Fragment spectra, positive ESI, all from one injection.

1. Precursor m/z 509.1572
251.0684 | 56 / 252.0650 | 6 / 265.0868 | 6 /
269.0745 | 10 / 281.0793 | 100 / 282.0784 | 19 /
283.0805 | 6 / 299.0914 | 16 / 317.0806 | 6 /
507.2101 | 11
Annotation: Tentative composition C29H26NaO7+. A better scan would help confirm this. Confidence 0.73. tR 4.7 min.
Assigned peaks: 251.0684 C16H11O3+; 281.0793 C17H13O4+; 299.0914 C17H15O5+; 317.0806 C20H13O4+

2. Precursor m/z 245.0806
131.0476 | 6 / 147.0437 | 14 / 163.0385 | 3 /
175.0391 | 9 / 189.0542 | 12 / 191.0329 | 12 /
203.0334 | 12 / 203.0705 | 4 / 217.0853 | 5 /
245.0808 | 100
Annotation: Ion C14H13O4+, likely [M+H]+ of C14H12O4; structure open. Class: Coumarins and derivatives. Confidence 0.88. tR 4.6 min.
Assigned peaks: 147.0437 C9H7O2+ (C5H6O2 lost); 163.0385 C9H7O3+ (C5H6O lost); 175.0391 C10H7O3+ (C4H6O lost); 189.0542 C11H9O3+ (C3H4O lost); 191.0329 C10H7O4+ (C4H6 lost); 203.0334 C11H7O4+ (C3H6 lost); 203.0705 C12H11O3+ (C2H2O lost); 217.0853 C13H13O3+ (CO lost); 245.0808 C14H13O4+ (precursor)

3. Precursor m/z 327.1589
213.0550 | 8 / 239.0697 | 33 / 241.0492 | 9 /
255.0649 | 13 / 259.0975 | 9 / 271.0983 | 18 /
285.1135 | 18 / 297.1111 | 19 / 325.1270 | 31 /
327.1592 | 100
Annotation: Tentative composition C20H23O4+. A better scan would help confirm this. tR 4.7 min.

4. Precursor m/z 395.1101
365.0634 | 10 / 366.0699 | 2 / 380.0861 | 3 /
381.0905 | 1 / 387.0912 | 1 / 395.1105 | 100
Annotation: Ion formula C20H20NaO7+; adduct and structure open. tR 4.9 min.

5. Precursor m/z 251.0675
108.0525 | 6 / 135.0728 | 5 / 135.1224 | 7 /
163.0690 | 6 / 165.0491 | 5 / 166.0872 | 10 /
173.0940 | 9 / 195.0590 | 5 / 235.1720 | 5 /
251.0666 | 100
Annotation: Ion formula C14H12NaO3+; adduct and structure open. This ion alone may not settle the call. tR 4.9 min.

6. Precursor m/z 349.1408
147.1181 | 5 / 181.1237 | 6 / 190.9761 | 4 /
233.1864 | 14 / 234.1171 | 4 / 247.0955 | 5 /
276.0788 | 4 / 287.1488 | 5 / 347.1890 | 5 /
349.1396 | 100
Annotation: Ion formula C20H22NaO4+; adduct and structure open. This ion alone may not settle the call. tR 4.3 min.

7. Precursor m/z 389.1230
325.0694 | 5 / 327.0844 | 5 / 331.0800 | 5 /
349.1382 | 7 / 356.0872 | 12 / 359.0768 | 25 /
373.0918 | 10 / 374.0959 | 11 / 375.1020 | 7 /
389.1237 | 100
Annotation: Ion formula C20H21O8+; adduct and structure open. tR 4.2 min.

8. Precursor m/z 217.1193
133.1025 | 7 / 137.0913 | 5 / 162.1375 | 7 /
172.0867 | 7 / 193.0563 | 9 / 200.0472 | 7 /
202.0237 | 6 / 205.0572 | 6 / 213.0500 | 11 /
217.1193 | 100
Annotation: Ion formula C12H18NaO2+; adduct and structure open. This ion alone may not settle the call. tR 4.3 min.

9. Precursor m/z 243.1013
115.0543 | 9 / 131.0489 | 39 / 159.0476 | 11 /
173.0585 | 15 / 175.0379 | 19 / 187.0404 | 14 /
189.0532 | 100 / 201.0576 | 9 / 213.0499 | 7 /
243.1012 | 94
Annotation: Ion formula C15H15O3+; adduct and structure open. A better scan would help confirm this. Confidence 0.98. tR 4.4 min.
Assigned peaks: 115.0543 C9H7+; 131.0489 C9H7O+; 173.0585 C11H9O2+ (C4H6O lost); 175.0379 C10H7O3+ (C5H8 lost); 189.0532 C11H9O3+ (C4H6 lost); 243.1012 C15H15O3+ (precursor)
Chance of each structure: Auraptenol, C=C(C)C(O)Cc1c(OC)ccc2ccc(=O)oc12 as [M+H-H2O]+ (19%); Micromarin F, COc1ccc2ccc(=O)oc2c1CC=C(C)CO as [M+H-H2O]+ (10%); Meranzin, COc1ccc2ccc(=O)oc2c1CC(O)C(C)(C)O as [M+H-2H2O]+ (3%); something else (68%)

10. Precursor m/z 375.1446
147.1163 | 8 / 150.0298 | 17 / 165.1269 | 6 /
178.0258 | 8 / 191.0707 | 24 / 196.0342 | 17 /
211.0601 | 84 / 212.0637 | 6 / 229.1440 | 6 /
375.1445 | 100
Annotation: Ion C20H23O7+, likely [M+H]+ of C20H22O7; structure open. A better scan would help confirm this. Confidence 0.75. tR 4.2 min.
Assigned peaks: 147.1163 C11H15+; 150.0298 C8H6O3+•; 165.1269 C11H17O+; 211.0601 C10H11O5+; 375.1445 C20H23O7+ (precursor)
Chance of each structure for C20H22O7 [M+H]+: COc1ccc(C=CC(=O)c2c(O)cc(OC)c(OC)c2OC)cc1OC (4%); 5,6,7,3',4'-Pentamethoxyflavanone, COc1ccc(C2CC(=O)c3c(cc(OC)c(OC)c3OC)O2)cc1OC (3%); COc1ccc(OC)c(C=CC(=O)c2c(OC)cc(OC)c(OC)c2O)c1 (3%); 3',4',5,7,8-Pentamethoxyflavanone, COc1ccc(C2CC(=O)c3c(OC)cc(OC)c(OC)c3O2)cc1OC (3%); something else (87%)

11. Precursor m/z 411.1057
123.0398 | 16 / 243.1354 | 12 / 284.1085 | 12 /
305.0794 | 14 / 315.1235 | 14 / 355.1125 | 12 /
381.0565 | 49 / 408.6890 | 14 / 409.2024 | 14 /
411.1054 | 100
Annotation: Ion formula C20H20NaO8+; adduct and structure open. A better scan would help confirm this. tR 4.6 min.

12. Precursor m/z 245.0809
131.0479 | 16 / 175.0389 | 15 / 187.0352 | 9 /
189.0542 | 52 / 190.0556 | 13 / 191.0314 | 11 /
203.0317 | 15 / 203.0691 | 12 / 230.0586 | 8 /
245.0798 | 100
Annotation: Ion formula C14H13O4+; adduct and structure open. tR 4.6 min.

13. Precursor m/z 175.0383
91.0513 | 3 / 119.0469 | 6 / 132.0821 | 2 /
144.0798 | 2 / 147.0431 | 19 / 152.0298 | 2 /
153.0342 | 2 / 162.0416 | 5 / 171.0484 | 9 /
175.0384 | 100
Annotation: Tentative composition C10H7O3+. tR 4.7 min.

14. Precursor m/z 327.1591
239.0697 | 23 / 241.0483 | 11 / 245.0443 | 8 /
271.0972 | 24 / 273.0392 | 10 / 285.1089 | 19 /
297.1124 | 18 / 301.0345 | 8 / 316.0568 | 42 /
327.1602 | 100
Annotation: Mass differences fit C4H8 to 271.0972. tR 4.2 min.

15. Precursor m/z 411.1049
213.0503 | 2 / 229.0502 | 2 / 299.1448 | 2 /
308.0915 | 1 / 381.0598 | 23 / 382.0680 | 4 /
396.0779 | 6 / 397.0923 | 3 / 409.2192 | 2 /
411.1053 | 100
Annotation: Tentative composition C20H20NaO8+. tR 4.6 min.

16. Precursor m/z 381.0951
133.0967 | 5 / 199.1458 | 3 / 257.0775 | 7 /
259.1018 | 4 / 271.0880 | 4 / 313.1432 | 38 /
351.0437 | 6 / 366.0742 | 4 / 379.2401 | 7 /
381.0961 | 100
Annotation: Low-mass fragments fit 133.0967 C5H13N2O2+. tR 4.2 min.

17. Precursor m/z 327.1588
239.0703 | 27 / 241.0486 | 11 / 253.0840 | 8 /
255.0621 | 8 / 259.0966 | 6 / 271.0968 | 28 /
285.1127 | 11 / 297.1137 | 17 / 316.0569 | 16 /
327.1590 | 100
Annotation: Ion C20H23O4+, likely [M+H]+ of C20H22O4; structure open. tR 4.2 min.

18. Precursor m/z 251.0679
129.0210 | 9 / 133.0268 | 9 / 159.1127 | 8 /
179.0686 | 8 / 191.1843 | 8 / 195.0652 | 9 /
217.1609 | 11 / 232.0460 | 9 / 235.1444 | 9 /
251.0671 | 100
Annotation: Ion formula C14H12NaO3+; adduct and structure open. This ion alone may not settle the call. tR 4.8 min.

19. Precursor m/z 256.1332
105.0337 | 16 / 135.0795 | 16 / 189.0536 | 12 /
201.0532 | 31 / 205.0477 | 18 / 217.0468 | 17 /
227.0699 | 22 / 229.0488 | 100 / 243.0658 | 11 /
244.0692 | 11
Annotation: Reads as calcium adduct ion (CaC10H22N3O2+). Confidence 0.67. tR 4.6 min.

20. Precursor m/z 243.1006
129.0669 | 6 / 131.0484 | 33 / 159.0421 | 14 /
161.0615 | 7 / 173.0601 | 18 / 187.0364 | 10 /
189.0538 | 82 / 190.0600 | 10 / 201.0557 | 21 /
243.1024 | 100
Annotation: Tentative formulas, best first: C15H15O3+ 0.61. Under C15H15O3+: main product ions: 189.0538 C11H9O3+, 131.0484 C9H7O+. tR 4.5 min.

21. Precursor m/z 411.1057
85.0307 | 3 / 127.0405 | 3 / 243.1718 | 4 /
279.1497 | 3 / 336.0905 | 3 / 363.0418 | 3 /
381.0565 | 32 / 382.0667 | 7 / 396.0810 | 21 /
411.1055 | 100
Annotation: Ion C20H20NaO8+, likely [M+Na]+ of C20H20O8; structure open. A better scan would help confirm this. Confidence 0.75. tR 4.4 min.
Assigned peaks: 381.0565 C18H14NaO8+ (C2H6 lost); 396.0810 C19H17NaO8+•; 411.1055 C20H20NaO8+ (precursor)

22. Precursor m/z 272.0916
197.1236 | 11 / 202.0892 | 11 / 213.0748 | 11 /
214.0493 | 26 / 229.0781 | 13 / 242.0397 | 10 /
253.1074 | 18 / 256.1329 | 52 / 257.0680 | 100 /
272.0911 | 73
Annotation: Tentative composition C15H14NO4+. tR 4.4 min.

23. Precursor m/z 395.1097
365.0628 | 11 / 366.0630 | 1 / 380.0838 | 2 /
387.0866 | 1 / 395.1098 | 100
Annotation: Likely Tangeritin, COc1ccc(-c2cc(=O)c3c(OC)c(OC)c(OC)c(OC)c3o2)cc1 or a close isomer (C20H20O7, [M+Na]+). Class: Flavonoids. Confidence 0.77. tR 4.9 min.
Assigned peaks: 365.0628 C18H14NaO7+ (C2H6 lost); 380.0838 C19H17NaO7+•; 395.1098 C20H20NaO7+ (precursor)
Chance of each structure for C20H20O7 [M+Na]+: Tangeritin, COc1ccc(-c2cc(=O)c3c(OC)c(OC)c(OC)c(OC)c3o2)cc1 (34%); 5,6,7,8-tetramethoxy-2-(2-methoxyphenyl)chromen-4-one, COc1ccccc1-c1cc(=O)c2c(OC)c(OC)c(OC)c(OC)c2o1 (5%); Sinensetin, COc1ccc(-c2cc(=O)c3c(OC)c(OC)c(OC)cc3o2)cc1OC (4%); something else (57%)

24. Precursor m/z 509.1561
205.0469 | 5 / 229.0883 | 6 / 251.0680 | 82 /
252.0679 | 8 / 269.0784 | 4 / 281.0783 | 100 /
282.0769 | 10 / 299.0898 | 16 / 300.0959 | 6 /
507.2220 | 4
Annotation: Ion C29H26NaO7+, likely [M+Na]+ of C29H26O7; structure open. A better scan would help confirm this. Confidence 0.84. tR 4.7 min.
Assigned peaks: 205.0469 C9H10NaO4+; 251.0680 C14H12NaO3+; 269.0784 C14H14NaO4+; 281.0783 C15H14NaO4+; 299.0898 C17H15O5+

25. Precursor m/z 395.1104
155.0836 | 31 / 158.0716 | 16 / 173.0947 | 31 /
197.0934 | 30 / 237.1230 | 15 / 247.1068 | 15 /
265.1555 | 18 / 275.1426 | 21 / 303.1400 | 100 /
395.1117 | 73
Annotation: Unassigned. tR 4.6 min.

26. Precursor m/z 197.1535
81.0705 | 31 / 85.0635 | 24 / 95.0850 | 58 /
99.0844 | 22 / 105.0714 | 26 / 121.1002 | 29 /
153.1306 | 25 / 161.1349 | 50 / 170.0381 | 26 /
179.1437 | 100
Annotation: Ion formula C12H21O2+; adduct and structure open. tR 4.3 min.

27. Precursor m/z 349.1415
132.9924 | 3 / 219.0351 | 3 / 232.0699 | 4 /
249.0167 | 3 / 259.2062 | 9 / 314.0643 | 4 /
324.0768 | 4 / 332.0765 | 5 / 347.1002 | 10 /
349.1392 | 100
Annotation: Tentative composition C20H22NaO4+. This ion alone may not settle the call. tR 4.9 min.

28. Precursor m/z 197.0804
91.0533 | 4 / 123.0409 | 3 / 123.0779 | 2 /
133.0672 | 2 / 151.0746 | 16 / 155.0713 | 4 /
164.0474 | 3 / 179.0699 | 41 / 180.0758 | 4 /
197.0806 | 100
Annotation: Ion C10H13O4+, likely [M+H]+ of C10H12O4; structure open. A better scan would help confirm this. Confidence 0.84. tR 4.8 min.
Assigned peaks: 91.0533 C7H7+; 151.0746 C9H11O2+ (CH2O2 lost); 179.0699 C10H11O3+ (H2O lost); 197.0806 C10H13O4+ (precursor)
Chance of each structure for C10H12O4 [M+H]+: Xanthoxylin, COc1cc(O)c(C(C)=O)c(OC)c1 (23%); Ebracteolata cpd B, COc1cc(O)c(C)c(O)c1C(C)=O (9%); 2',6'-Dimethoxy-4'-hydroxyacetophenone, COc1cc(O)cc(OC)c1C(C)=O (8%); COc1cc(O)c(C(C)=O)c(O)c1C (8%); something else (52%)

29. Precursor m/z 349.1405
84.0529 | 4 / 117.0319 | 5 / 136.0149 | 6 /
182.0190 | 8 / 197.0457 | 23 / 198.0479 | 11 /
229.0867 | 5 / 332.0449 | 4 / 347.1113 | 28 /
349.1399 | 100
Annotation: Tentative composition C20H22NaO4+. This ion alone may not settle the call. tR 4.7 min.

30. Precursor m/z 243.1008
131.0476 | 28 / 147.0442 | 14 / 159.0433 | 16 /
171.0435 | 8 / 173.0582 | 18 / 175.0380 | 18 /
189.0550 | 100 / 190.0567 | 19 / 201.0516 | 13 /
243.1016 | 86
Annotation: Ion formula C15H15O3+; adduct and structure open. A better scan would help confirm this. tR 4.5 min.

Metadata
Source: Citrus sinensis
Instrument: maXis 4G
Preparation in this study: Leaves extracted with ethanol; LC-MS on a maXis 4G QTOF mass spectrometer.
Sample: method: maXis 4G LC-MS; material: leaf; extract: ethanol
Study: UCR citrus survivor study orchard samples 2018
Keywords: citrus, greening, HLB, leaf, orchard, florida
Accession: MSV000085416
